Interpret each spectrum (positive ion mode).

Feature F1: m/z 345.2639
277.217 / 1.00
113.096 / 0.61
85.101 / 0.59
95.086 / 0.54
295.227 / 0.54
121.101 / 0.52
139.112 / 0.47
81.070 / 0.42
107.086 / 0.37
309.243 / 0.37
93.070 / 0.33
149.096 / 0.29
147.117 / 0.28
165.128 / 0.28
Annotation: A weak lead: FA 18:1;O3 methyl ester, C19H36O5, [M+H]+. Observed at 9.8 min.

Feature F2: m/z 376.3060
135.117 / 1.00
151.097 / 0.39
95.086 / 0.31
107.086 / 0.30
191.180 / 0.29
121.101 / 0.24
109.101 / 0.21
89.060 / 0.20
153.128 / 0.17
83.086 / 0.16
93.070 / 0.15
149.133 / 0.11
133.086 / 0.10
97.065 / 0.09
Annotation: C20H42NO5+; most likely C20H38O5 as [M+NH4]+. No structure assigned. Observed at 9.8 min.

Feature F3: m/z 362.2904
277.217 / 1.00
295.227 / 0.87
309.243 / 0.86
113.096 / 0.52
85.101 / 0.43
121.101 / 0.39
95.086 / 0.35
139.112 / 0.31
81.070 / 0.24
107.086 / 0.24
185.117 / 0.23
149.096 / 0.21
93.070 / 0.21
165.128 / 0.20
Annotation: A weak lead: FA 18:1;O3 methyl ester, C19H36O5, [M+NH4]+. Observed at 9.8 min.

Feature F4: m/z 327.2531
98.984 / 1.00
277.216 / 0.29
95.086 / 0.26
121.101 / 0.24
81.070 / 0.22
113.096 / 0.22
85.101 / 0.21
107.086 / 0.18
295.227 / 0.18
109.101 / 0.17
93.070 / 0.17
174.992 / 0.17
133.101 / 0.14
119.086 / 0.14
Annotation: C19H35O4+; most likely C19H34O4 as [M+H]+. No structure assigned. Observed at 9.8 min.

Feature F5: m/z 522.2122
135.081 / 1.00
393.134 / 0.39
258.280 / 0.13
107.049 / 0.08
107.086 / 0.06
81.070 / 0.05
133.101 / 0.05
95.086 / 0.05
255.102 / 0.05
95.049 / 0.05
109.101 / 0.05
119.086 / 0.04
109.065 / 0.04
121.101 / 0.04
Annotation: Tentative composition C29H32NO8+. This scan alone may not settle the call. Observed at 9.8 min.

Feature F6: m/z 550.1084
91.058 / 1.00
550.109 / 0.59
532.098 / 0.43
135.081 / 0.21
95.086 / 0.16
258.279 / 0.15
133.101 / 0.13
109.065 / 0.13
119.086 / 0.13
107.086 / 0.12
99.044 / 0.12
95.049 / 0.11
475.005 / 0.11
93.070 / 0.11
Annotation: Candidate ion formulas, none certain: C17H28NO17S+ (87% of fragment height). Neutral losses: H2O to 532.098. Small ions: 135.081 C9H11O+, 133.101 C10H13+, 95.086 C7H11+. Observed at 9.8 min.

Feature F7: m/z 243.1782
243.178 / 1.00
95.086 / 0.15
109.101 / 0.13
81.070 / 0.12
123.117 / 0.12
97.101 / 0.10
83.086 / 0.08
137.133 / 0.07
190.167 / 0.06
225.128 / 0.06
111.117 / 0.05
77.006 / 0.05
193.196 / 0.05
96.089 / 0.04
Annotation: C14H27OS+; most likely C14H26OS as [M+H]+. No structure assigned. Observed at 9.8 min.

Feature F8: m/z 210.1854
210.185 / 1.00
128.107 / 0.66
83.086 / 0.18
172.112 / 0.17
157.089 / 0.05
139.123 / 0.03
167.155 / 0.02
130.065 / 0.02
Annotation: C13H24NO+; most likely C13H23NO as [M+H]+. No structure assigned. Observed at 9.9 min.

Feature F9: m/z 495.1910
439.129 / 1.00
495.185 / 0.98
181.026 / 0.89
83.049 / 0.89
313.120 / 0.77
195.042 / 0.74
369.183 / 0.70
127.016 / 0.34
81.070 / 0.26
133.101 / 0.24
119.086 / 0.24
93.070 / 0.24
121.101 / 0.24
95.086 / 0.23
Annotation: Candidate ion formulas, none certain: C21H37O9P2+ (100% of fragment height). Top candidate: [M+H]+ of C21H36O9P2. Neutral losses: C4H8 to 439.129. Small ions: 133.101 C10H13+, 83.049 C5H7O+, 81.070 C6H9+. Observed at 9.9 min.

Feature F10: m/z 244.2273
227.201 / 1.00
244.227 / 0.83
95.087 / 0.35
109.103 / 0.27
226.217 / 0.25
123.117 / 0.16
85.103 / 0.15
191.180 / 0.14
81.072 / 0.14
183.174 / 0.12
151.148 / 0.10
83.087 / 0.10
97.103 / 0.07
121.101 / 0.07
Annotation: A weak lead: NAE 12:0, C14H29NO2, [M+H]+. This scan alone may not settle the call. Observed at 9.9 min.

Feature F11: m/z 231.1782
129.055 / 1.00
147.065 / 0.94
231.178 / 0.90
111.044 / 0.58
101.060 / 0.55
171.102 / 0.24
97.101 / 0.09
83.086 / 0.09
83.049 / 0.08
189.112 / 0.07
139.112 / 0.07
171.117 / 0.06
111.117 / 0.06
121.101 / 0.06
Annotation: Tentative composition C13H27OS+. This scan alone may not settle the call. Much of the strong signal is not assigned to this ion. Observed at 9.9 min.

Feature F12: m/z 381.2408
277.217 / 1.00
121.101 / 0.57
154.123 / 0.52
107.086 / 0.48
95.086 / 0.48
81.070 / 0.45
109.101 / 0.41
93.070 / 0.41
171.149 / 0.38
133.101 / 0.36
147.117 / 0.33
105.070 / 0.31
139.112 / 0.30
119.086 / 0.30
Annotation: Small ions: 154.123 C9H16NO+, 121.101 C9H13+, 107.086 C8H11+. Observed at 9.9 min.

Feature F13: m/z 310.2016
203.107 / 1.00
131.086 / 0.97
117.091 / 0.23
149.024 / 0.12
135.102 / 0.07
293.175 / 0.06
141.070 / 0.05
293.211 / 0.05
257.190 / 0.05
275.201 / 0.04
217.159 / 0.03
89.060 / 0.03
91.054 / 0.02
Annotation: C17H28NO4+; most likely C17H24O4 as [M+NH4]+. No structure assigned. Observed at 9.9 min.

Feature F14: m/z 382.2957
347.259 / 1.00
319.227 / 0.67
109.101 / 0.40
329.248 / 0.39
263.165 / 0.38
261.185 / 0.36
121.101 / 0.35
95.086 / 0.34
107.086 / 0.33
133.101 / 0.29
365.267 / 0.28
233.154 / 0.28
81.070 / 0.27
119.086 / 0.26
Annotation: Candidate ion formulas, none certain: C22H40NO4+ (76% of fragment height). Neutral losses: H2O + NH3 to 347.259. Small ions: 121.101 C9H13+, 109.101 C8H13+, 95.086 C7H11+. Observed at 10.0 min.

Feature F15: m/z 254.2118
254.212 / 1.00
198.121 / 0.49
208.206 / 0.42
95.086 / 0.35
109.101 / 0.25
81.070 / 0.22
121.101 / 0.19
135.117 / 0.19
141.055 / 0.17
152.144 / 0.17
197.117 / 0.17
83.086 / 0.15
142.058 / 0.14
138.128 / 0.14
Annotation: Composition C15H28NO2+; not identified further. Observed at 10.0 min.

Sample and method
Source given for the study: environmental samples
Mass spectrometer: Q Exactive
Study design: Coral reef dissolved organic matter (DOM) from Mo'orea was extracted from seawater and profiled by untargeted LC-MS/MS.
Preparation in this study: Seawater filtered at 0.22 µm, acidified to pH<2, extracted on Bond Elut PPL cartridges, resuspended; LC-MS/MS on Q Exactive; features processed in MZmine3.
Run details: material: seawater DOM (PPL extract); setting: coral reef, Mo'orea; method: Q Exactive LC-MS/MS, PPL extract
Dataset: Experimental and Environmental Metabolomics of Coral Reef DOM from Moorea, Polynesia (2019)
